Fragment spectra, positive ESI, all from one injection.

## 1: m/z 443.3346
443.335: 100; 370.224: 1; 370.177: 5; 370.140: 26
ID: Tentative composition C23H48NaO6+. This scan alone may not settle the call. It comes off at 7.9 min.

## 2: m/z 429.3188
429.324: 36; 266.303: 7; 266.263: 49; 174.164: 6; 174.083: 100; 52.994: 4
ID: Tentative composition C22H46NaO6+. This scan alone may not settle the call. It comes off at 7.9 min.

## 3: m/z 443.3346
443.332: 100 (C23H48NaO6+ precursor); 441.480: 2; 261.182: 3; 261.131: 53 (C10H22NaO6+ loss of C13H26); 183.954: 13; 150.087: 4
ID: Tentative composition C23H48NaO6+. This scan alone may not settle the call. (p = 0.87). It comes off at 7.9 min.
Possible structures for C23H48O6 [M+Na]+ (probability): 2-[2-[2-[2-(2-tridecoxyethoxy)ethoxy]ethoxy]ethoxy]ethanol, CCCCCCCCCCCCCOCCOCCOCCOCCOCCO 23% | CC(C)CCCCCCCCCCOCCOCCOCCOCCOCCO 5% | CC(C)CC(C)CCCC(C)CCOCCOCCOCCOCCOCCO 3% | something else 69%

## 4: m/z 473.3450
473.344: 100 (C24H50NaO7+ precursor); 371.728: 3; 305.199: 1; 305.155: 15 (C12H26NaO7+ loss of C12H24); 213.787: 1; 160.161: 1; 120.981: 1
ID: Tentatively Hexaethylene glycol monododecyl ether, CCCCCCCCCCCCOCCOCCOCCOCCOCCOCCO or a related isomer (C24H50O7, [M+Na]+). Class: Organooxygen compounds. (p = 0.65). It comes off at 7.9 min.
Possible structures for C24H50O7 [M+Na]+ (probability): Hexaethylene glycol monododecyl ether, CCCCCCCCCCCCOCCOCCOCCOCCOCCOCCO 65% | something else 35%

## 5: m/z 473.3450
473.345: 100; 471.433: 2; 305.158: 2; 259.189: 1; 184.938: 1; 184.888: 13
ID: Tentative composition C24H50NaO7+. This scan alone may not settle the call. It comes off at 8.1 min.

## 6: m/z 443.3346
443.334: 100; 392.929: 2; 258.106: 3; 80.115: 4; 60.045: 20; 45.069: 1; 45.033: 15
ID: Tentative composition C23H48NaO6+. This scan alone may not settle the call. It comes off at 8.1 min.

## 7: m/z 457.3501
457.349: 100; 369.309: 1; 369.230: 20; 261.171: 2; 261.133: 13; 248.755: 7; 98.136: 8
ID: Tentative composition C24H50NaO6+. This scan alone may not settle the call. It comes off at 8.2 min.

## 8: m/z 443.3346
443.333: 100 (C23H48NaO6+ precursor); 262.129: 5; 261.129: 11 (C10H22NaO6+ loss of C13H26)
ID: Tentative composition C23H48NaO6+. This scan alone may not settle the call. (p = 0.85). It comes off at 8.4 min.
Possible structures for C23H48O6 [M+Na]+ (probability): 2-[2-[2-[2-(2-tridecoxyethoxy)ethoxy]ethoxy]ethoxy]ethanol, CCCCCCCCCCCCCOCCOCCOCCOCCOCCO 19% | CC(C)CCCCCCCCCCOCCOCCOCCOCCOCCO 3% | CCCCCCCCCC(CCC)OCCOCCOCCOCCOCCO 3% | something else 75%

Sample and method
Sample origin: Thapsia garganica
Preparation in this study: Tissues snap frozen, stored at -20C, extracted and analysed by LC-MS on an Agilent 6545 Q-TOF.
Dataset: Thapsia Chemical Defense
MassIVE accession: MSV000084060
